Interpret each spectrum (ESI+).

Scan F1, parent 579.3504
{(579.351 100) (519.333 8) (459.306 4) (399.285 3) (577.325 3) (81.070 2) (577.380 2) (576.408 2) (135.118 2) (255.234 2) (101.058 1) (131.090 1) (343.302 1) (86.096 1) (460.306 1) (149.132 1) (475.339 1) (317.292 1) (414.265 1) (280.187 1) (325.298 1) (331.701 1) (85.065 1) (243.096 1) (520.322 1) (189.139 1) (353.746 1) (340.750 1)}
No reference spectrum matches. No formula scored well. Neutral losses: C6H12O6 to 399.285. Small ions: 149.132 C11H17+, 135.118 C10H15+, 86.096 C5H12N+, 81.070 C6H9+. Often a marker: 86.096 (leucine or isoleucine immonium); isomers are possible. Observed at 306 s.

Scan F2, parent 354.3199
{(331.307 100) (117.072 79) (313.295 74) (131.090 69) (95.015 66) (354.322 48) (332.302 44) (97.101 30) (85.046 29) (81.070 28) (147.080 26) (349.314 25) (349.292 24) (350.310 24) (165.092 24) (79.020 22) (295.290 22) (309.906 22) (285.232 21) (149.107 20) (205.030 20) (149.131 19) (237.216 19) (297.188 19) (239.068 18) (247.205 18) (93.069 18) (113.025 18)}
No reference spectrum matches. No formula scored well. Small ions: 149.107 C9H13N2+, 97.101 C7H13+, 93.069 C7H9+, 81.070 C6H9+. Observed at 306 s.

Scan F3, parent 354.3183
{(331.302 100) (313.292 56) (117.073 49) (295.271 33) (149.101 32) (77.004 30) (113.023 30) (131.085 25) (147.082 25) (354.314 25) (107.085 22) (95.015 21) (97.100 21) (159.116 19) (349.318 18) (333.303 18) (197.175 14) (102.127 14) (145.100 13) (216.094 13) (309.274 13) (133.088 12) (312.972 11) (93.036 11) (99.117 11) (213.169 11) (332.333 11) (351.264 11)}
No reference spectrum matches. No formula scored well. Small ions: 131.085 C10H11+, 113.023 C5H5O3+, 107.085 C8H11+, 102.127 C6H16N+, 99.117 C7H15+. Observed at 307 s.

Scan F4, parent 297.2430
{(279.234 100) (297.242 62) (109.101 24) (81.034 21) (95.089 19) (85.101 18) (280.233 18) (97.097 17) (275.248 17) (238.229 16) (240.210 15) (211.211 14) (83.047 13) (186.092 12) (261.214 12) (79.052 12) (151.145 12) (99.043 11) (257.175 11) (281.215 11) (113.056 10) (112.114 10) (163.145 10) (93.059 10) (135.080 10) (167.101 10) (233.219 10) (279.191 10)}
Ion formula C18H33O3+; adduct and structure open. Observed at 307 s.

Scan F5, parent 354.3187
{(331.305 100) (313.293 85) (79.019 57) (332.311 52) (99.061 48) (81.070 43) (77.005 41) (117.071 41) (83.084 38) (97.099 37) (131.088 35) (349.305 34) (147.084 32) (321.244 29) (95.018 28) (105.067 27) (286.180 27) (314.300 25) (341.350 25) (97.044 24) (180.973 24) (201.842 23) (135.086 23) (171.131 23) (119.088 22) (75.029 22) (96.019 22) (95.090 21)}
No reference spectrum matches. No formula scored well. Small ions: 117.071 C9H9+, 83.084 C6H11+, 81.070 C6H9+. Observed at 308 s.

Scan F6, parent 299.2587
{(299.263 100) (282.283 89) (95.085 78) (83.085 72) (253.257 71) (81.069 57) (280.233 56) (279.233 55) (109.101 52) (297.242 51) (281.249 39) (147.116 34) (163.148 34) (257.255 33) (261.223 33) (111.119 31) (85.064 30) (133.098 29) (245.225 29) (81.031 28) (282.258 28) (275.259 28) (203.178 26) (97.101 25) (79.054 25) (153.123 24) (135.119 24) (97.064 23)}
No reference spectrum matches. No formula scored well. Neutral losses: H2O to 281.249. Small ions: 109.101 C8H13+, 97.101 C7H13+, 95.085 C7H11+, 83.085 C6H11+, 81.069 C6H9+, 79.054 C6H7+. Observed at 309 s.

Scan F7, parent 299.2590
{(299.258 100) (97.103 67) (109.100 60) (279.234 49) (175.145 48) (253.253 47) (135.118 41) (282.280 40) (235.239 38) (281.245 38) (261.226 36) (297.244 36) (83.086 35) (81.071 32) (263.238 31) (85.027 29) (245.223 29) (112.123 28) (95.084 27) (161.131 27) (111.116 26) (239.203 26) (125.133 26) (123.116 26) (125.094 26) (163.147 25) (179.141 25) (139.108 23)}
Ion formula C18H35O3+; adduct and structure open. This scan alone may not settle the call. Observed at 310 s.

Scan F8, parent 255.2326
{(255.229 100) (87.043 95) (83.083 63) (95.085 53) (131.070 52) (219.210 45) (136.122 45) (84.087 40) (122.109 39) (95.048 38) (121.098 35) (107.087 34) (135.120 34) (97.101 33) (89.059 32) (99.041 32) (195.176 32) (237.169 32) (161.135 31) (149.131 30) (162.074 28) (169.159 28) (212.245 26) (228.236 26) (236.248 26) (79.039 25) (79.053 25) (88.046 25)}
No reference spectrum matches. No formula scored well. Small ions: 97.101 C7H13+, 95.085 C7H11+, 89.059 C4H9O2+, 87.043 C4H7O2+. Often a marker: 89.059 (polyethylene glycol unit); isomers are possible. Observed at 310 s.

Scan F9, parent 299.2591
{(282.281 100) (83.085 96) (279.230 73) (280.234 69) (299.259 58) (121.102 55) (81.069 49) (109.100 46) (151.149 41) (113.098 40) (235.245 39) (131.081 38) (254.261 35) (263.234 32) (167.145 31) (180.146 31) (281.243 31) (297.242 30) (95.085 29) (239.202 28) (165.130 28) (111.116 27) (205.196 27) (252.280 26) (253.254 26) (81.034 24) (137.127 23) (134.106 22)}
Ion formula C18H35O3+; adduct and structure open. Observed at 311 s.

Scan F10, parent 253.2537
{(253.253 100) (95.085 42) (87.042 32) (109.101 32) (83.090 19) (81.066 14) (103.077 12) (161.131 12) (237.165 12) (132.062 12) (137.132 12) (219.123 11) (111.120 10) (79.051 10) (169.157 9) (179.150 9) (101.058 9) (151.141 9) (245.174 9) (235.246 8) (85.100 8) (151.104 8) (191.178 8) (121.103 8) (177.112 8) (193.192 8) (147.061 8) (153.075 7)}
Best ion formula, uncertain: C17H33O+. Observed at 311 s.

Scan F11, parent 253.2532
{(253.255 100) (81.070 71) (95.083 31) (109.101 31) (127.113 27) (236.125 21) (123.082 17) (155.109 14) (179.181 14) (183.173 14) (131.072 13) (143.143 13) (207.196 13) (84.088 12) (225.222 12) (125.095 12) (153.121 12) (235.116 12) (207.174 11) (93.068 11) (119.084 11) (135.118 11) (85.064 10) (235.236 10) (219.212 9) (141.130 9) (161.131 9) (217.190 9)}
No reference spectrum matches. No formula scored well. Neutral losses: C2H4 to 225.222. Small ions: 109.101 C8H13+, 81.070 C6H9+. Observed at 312 s.

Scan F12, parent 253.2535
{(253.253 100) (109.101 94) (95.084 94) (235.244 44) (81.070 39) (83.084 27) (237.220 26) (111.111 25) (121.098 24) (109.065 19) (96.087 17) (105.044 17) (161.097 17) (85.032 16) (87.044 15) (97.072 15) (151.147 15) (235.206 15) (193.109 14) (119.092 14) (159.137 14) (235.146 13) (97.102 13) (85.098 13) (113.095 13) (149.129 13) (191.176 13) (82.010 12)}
Best ion formula, uncertain: C17H33O+. Observed at 313 s.

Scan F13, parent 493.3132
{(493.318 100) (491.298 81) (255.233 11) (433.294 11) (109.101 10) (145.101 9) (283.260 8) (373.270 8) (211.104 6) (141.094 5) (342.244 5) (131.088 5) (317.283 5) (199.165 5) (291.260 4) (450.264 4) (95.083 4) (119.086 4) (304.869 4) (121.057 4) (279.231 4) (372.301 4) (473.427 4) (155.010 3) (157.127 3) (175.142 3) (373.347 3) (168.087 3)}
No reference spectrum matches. No formula scored well. Neutral losses: C2H4O2 to 433.294. Small ions: 145.101 C11H13+, 109.101 C8H13+. Observed at 313 s.

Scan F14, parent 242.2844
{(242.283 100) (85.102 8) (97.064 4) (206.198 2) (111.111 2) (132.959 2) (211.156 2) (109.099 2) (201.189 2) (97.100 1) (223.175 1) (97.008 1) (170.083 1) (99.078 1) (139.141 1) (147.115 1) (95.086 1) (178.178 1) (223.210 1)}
Ion formula C16H36N+; adduct and structure open. Observed at 314 s.

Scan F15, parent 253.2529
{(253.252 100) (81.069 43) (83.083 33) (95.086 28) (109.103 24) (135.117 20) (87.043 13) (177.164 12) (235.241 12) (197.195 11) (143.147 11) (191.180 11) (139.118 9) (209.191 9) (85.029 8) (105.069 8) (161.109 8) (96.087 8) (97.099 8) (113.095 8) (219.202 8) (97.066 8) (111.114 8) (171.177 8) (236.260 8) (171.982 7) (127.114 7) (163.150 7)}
Ion formula C17H33O+; adduct and structure open. Observed at 314 s.

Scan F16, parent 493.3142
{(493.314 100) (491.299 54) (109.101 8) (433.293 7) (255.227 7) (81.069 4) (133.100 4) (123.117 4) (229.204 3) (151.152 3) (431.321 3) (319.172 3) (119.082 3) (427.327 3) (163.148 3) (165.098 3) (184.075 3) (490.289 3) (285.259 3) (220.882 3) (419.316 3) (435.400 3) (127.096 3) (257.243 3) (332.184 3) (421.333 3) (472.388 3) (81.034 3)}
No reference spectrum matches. No formula scored well. Neutral losses: C2H4O2 to 433.293. Small ions: 163.148 C12H19+, 123.117 C9H15+, 109.101 C8H13+, 81.069 C6H9+, 81.034 C5H5O+. Observed at 314 s.

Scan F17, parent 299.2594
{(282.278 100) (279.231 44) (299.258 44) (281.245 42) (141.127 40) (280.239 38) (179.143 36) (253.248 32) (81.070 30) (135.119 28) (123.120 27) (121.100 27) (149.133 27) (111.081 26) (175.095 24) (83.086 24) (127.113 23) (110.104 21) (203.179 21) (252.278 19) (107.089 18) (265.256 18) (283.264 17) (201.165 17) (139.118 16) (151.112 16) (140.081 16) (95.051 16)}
Best ion formula, uncertain: C18H35O3+. Much of the strong signal is not assigned to this ion. Observed at 315 s.

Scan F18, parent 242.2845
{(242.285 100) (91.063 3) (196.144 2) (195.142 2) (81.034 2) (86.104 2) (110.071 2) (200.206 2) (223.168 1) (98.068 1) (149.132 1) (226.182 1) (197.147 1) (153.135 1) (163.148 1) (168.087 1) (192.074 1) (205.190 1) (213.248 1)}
Best ion formula, uncertain: C16H36N+. Observed at 316 s.

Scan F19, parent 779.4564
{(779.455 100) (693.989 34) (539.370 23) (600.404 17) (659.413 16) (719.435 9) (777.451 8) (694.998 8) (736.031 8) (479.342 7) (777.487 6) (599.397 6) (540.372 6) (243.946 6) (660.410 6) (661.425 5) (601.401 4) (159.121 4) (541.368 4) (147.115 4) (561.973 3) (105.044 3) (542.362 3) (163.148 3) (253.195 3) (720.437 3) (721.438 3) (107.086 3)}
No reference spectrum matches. No formula scored well. Neutral losses: C2H4O2 to 719.435. Small ions: 163.148 C12H19+, 107.086 C8H11+, 105.044 C6H5N2+. Observed at 316 s.

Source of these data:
MS platform: maXis
Study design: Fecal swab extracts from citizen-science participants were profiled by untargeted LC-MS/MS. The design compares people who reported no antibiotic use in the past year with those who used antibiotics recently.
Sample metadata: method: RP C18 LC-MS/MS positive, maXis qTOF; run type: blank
Study: AMG 500 antibiotics 09222016
Keywords: Fecal, American Gut, antibiotic
